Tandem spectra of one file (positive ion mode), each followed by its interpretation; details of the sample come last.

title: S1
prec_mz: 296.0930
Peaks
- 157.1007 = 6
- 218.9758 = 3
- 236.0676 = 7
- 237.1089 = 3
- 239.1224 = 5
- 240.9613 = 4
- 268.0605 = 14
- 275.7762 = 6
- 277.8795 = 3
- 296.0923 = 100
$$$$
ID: Mass differences fit C2H4 to 268.0605. By mass alone: 157.1007 C12H13+. No formula scored well. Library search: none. RT = 131 s

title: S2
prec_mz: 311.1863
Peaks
- 98.9855 = 8
- 143.0464 = 10
- 154.0746 = 9
- 181.0512 = 9
- 181.1188 = 7
- 209.0925 = 6
- 209.1174 = 72 C12H17O3+
- 210.1196 = 8
- 210.9344 = 8
- 211.1741 = 6
- 215.1946 = 7
- 220.9651 = 7
- 222.1115 = 8
- 237.1109 = 100 C13H17O4+
- 243.0666 = 7
- 255.1230 = 42 C13H19O5+
- 265.1853 = 9
- 285.1047 = 8
- 293.1756 = 9 C17H25O4+
- 309.1246 = 9
- 309.1636 = 7
- 311.1869 = 26 C17H27O5+ precursor
$$$$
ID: Best ion formula, uncertain: C17H27O5+. This spectrum alone may not be enough to confirm it. RT = 231 s

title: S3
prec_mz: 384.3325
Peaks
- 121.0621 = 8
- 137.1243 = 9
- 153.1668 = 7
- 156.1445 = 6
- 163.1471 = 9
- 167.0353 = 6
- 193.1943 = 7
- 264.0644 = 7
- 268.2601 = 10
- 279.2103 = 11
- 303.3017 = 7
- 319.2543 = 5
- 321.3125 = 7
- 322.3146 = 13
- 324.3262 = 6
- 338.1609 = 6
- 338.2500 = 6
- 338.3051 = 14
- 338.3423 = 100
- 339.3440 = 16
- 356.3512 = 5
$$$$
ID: No formula scored well. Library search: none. RT = 323 s

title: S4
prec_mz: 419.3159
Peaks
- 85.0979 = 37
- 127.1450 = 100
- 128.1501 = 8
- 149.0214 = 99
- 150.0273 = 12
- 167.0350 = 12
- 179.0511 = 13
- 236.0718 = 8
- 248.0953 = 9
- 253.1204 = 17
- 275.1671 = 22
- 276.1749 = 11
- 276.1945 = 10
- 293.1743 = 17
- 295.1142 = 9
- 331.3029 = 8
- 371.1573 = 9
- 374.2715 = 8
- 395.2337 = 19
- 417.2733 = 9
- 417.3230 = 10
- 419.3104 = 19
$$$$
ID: Best ion formula, uncertain: C26H43O4+. A better scan would help confirm this. Much of the strong signal is not assigned to this ion. RT = 346 s

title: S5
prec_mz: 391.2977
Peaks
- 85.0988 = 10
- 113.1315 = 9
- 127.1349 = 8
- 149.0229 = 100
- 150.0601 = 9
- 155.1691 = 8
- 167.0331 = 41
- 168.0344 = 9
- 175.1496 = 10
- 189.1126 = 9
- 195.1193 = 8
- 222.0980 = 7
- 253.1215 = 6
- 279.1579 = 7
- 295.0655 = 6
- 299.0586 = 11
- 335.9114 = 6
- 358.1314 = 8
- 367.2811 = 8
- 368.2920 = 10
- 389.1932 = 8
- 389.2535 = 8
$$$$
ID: By mass alone: 113.1315 C8H17+. Formula candidates: C21H44O4P+, score 0.11. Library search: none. RT = 348 s

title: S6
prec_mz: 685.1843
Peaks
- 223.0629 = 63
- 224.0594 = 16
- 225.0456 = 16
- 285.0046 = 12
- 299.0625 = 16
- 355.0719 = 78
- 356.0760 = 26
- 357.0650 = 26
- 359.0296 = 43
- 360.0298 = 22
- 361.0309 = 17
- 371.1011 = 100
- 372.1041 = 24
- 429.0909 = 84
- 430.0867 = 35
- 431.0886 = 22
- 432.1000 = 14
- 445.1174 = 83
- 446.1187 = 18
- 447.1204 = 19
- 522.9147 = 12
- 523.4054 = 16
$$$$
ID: Likely siloxane background ion. RT = 353 s

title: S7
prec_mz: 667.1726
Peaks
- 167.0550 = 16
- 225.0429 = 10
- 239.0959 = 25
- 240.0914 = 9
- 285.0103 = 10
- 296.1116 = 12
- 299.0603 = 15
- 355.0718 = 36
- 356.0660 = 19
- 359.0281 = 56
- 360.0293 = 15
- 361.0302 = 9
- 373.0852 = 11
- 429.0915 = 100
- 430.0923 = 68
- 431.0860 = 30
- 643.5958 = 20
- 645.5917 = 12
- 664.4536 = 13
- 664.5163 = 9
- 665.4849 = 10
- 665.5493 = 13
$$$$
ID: Likely siloxane background ion. A better scan would help confirm this. RT = 353 s

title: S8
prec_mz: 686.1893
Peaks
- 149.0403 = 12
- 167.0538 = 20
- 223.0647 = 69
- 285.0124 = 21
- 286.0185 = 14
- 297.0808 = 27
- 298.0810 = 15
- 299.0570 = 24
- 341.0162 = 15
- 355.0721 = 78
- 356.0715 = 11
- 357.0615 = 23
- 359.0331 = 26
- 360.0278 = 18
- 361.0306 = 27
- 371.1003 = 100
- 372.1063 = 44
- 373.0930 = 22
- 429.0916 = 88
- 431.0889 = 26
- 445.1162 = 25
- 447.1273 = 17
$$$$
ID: Formula candidates: C29H37NO16P+, score 0.09. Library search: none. RT = 356 s

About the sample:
Organism: Homo sapiens
Instrument: maXis
Run type: standard
Data set: DrugMetabolism
